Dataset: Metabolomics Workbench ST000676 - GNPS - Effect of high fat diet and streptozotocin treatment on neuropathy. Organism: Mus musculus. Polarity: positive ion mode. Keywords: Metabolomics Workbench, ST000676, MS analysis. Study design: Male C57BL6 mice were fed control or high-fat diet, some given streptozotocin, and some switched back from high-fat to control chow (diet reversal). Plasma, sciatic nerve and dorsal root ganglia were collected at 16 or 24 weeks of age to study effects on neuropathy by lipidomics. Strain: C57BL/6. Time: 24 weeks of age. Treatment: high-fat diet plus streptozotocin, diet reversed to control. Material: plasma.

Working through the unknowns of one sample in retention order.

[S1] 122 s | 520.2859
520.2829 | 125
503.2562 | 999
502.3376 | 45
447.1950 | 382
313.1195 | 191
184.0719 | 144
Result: Precursor loses NH3 to 503.2562. Formula candidates: C27H42N3O5S+, score 0.48.

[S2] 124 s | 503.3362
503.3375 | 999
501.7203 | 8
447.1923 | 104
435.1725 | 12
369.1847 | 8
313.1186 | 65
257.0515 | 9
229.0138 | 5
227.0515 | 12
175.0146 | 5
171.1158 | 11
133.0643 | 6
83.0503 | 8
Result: Composition C25H52KO7+; not identified further. This ion alone may not settle the call.

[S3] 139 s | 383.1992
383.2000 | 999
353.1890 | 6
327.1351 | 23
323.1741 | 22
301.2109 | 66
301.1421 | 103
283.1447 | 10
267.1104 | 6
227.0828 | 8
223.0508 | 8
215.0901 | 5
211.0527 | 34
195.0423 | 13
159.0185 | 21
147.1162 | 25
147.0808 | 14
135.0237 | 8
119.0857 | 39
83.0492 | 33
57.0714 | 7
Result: Precursor loses C4H8 to 327.1351. Small ions: 119.0857 C9H11+.

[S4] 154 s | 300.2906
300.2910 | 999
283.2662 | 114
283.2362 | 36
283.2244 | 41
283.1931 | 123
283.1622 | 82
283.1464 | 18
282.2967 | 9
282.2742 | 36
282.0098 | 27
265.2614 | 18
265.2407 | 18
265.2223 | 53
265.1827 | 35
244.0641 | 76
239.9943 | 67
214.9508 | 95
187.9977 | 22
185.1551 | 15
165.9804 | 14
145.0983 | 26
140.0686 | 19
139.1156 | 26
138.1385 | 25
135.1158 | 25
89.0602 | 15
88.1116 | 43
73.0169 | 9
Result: Composition C18H38NO2+; not identified further.

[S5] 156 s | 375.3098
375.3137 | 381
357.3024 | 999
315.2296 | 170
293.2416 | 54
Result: Formula candidates: C21H43O5+, score 0.86. If right, neutral C21H42O5, [M+H]+.

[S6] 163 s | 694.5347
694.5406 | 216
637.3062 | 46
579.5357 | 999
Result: Tentative composition C37H77NO8P+. This scan alone may not settle the call.

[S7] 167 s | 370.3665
370.3654 | 149 [precursor]
353.3423 | 999 [C23H45O2+ (loss of NH3)]
310.2153 | 75
151.1487 | 43 [C11H19+]
Result: C23H48NO2+; most likely C23H44O2 as [M+NH4]+. No structure assigned.

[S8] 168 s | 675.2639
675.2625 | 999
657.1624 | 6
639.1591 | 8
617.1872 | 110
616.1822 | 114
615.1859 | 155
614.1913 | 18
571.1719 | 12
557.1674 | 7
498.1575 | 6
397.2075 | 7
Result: Tentative composition C33H50KO8P2+. This ion alone may not settle the call.

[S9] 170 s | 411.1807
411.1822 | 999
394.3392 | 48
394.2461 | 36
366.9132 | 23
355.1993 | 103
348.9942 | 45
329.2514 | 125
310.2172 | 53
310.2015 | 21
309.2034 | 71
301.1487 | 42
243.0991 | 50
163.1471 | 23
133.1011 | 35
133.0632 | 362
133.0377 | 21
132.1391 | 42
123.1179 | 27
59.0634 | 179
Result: Small ions: 133.1011 C10H13+, 132.1391 C7H18NO+, 123.1179 C9H15+.

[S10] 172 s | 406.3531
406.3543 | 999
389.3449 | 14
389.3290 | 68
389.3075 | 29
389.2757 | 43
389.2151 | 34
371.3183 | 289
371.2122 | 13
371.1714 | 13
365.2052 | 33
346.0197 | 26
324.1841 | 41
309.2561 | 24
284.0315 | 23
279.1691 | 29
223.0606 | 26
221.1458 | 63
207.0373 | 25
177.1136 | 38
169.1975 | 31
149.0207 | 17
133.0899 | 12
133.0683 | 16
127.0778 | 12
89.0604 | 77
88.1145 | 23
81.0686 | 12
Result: Tentative composition C22H48NO5+. This spectrum alone may not be enough to confirm it.

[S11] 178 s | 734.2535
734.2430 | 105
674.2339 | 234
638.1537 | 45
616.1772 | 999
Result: Formula candidates: C31H44NO19+, score 0.13.

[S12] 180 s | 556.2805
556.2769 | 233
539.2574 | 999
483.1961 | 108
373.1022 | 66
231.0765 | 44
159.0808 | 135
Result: Formula candidates: C30H39FN3O6+, score 0.15.

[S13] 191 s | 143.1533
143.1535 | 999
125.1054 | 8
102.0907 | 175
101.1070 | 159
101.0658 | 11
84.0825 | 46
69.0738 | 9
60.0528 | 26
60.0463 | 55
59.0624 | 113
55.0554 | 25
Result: Small ions: 101.1070 C5H13N2+.

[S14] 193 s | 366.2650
366.2635 | 261 [precursor]
325.2264 | 87
88.1126 | 999 [C5H14N+]
Result: Tentative composition C21H36NO4+.

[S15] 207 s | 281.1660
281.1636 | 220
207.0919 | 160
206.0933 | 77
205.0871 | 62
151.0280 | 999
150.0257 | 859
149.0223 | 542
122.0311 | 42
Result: Tentative composition C16H23O4+. The selected precursor is its M+2 isotope peak.

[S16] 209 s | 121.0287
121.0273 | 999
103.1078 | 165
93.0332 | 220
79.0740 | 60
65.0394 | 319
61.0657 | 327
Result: Composition C7H5O2+; not identified further.

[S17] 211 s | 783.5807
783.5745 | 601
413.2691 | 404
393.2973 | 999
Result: C46H80NaO8+; most likely C46H80O8 as [M+Na]+. No structure assigned.
Structure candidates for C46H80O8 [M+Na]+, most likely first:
CC(CCC(=O)O)C1CCC2C3C(O)CC4CC(OC(=O)CCCCCCCCCCCCCCCCCCCCC(=O)O)CCC4(C)C3CC(O)C12C (in silico): 0.13
not listed: 0.87

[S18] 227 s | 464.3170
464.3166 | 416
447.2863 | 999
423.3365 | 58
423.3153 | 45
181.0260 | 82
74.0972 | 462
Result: Precursor loses NH3 to 447.2863. Small ions: 74.0972 C4H12N+.

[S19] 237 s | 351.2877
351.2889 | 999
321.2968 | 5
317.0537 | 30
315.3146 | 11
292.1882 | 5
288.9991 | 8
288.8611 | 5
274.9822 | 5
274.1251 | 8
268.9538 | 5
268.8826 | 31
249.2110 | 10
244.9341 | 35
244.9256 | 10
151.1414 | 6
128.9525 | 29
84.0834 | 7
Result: Tentative composition C20H40NaO3+. This ion alone may not settle the call.
